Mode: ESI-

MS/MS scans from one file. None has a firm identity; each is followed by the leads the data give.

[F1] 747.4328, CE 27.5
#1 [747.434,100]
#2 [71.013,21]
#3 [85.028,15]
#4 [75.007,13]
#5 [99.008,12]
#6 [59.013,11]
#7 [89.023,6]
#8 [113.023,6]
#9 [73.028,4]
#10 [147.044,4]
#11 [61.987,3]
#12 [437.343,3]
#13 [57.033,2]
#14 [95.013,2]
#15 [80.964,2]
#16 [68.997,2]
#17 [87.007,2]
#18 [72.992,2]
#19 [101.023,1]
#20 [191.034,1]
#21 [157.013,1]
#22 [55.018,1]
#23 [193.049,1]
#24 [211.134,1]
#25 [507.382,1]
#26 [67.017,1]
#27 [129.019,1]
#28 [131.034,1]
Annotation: Tentative composition C41H63O12-.

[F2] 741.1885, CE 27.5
#1 [741.188,100] "C32H37O20- precursor"
#2 [300.027,69] "C15H8O7-•"
#3 [271.025,38]
#4 [255.030,36]
#5 [301.034,25] "C15H9O7-"
#6 [283.025,17]
#7 [272.032,14] "C14H8O6-•"
#8 [243.030,12] "C13H7O5-"
#9 [227.034,8] "C13H7O4-"
#10 [165.990,8]
#11 [284.031,7]
#12 [285.040,6] "C15H9O6-"
#13 [151.003,6]
#14 [139.003,5]
#15 [110.000,4]
#16 [178.998,4]
#17 [299.019,4]
#18 [256.035,3]
#19 [254.022,3]
#20 [166.997,3]
#21 [87.007,3]
#22 [211.039,3] "C13H7O3-"
#23 [244.037,3]
#24 [183.044,2]
#25 [93.034,2]
#26 [229.050,2]
#27 [107.013,2]
#28 [198.032,2]
Annotation: [M-H]- of C32H38O20; a weak lead is CC1OC(OCC2OC(Oc3c(-c4ccc(O)c(O)c4)oc4cc(O)cc(O)c4c3=O)C(OC3OCC(O)(CO)C3O)C(O)C2O)C(O)C(O)C1O or something close to it. Likely class: Flavonoids. Estimated probability 0.52.
Chance of each structure for C32H38O20 [M-H]-: CC1OC(OCC2OC(Oc3c(-c4ccc(O)c(O)c4)oc4cc(O)cc(O)c4c3=O)C(OC3OCC(O)(CO)C3O)C(O)C2O)C(O)C(O)C1O 20%; Helicianeoide B, CC1OC(Oc2c(-c3ccc(O)c(O)c3)oc3cc(O)cc(O)c3c2=O)C(OC2OC(COC3OCC(O)C(O)C3O)C(O)C(O)C2O)C(O)C1O 5%; quercetin 3-(2G-xylosylrutinoside), CC1OC(OCC2OC(Oc3c(-c4ccc(O)c(O)c4)oc4cc(O)cc(O)c4c3=O)C(OC3OCC(O)C(O)C3O)C(O)C2O)C(O)C(O)C1O 5%; not listed 70%

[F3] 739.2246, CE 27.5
#1 [137.024,100] "C7H5O3-"
#2 [93.033,42]
#3 [59.013,28]
#4 [61.987,5]
#5 [695.401,5]
#6 [193.050,4] "C10H9O4-"
#7 [71.013,4]
#8 [209.118,4]
#9 [138.027,4]
#10 [134.037,4]
#11 [239.108,3]
#12 [133.029,3]
#13 [87.008,2]
Annotation: Tentative composition C37H39O16-. Estimated probability 0.59.
